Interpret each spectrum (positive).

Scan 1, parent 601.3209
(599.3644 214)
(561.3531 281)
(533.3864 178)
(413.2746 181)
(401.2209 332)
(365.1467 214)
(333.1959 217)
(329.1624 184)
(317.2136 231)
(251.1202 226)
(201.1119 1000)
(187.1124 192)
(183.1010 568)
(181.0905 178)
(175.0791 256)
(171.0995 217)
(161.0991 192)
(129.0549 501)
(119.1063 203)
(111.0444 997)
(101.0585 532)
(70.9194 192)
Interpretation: Assigned ions: 201.1119 C10H17O4+, 111.0444 C6H7O2+. Likely (AA-BD)3 cyclic, O=C1CCCCC(=O)OCCCCOC(=O)CCCCC(=O)OCCCCOC(=O)CCCCC(=O)OCCCCO1 (C30H48O12, [M+H]+). RT 338 s.

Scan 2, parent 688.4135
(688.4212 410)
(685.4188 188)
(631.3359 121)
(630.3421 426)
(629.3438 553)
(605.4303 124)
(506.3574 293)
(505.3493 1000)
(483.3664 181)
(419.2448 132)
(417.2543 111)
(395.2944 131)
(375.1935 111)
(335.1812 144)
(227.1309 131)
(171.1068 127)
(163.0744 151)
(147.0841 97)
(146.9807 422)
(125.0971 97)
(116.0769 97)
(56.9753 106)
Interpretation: Fragments: 629.3438 C30H55NaO10P+, 163.0744 C10H11O2+, 146.9807 C2H5NaO4P+. Probably PC 25:1;O2, C33H64NO10P, as [M+Na]+. Estimated probability 0.81. RT 365 s.

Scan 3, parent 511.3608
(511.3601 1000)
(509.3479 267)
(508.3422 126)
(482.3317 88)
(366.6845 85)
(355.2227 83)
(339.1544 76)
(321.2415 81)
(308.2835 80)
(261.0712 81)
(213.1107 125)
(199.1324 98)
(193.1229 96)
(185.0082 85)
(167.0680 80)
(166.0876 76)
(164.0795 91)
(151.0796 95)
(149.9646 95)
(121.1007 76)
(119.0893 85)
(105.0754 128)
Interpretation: Neutral losses: C8H13NO5 to 308.2835. Fragments with one fitting formula: 121.1007 C9H13+. Formula: undetermined. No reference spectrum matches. RT 421 s.

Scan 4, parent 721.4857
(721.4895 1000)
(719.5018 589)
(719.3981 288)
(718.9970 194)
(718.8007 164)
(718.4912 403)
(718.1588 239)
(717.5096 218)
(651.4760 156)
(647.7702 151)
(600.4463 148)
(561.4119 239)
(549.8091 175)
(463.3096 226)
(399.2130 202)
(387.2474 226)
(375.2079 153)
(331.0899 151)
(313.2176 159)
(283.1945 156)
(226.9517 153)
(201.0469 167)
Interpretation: Formula: undetermined. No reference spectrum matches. RT 483 s.

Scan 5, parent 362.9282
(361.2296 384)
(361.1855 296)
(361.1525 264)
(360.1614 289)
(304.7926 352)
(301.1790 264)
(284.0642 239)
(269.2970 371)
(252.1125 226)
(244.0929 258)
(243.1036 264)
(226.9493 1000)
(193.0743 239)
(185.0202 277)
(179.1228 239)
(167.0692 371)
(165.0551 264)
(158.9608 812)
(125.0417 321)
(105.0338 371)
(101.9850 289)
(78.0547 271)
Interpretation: Fragments with one fitting formula: 78.0547 C2H8NO2+. Formula: undetermined. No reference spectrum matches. RT 539 s.

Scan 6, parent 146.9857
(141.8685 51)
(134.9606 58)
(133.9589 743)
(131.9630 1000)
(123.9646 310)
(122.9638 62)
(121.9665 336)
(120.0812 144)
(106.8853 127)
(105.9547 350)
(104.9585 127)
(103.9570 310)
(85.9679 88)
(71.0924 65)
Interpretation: Reads as inorganic or metal-containing ion. Estimated probability 0.80. RT 559 s.

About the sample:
Source given for the study: Homo sapiens
Instrument: maXis
Preparation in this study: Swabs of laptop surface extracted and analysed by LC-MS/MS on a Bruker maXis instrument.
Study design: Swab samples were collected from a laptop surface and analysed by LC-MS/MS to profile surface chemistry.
Material: laptop surface swab
Setting: laptop surface
Study: laptop v3
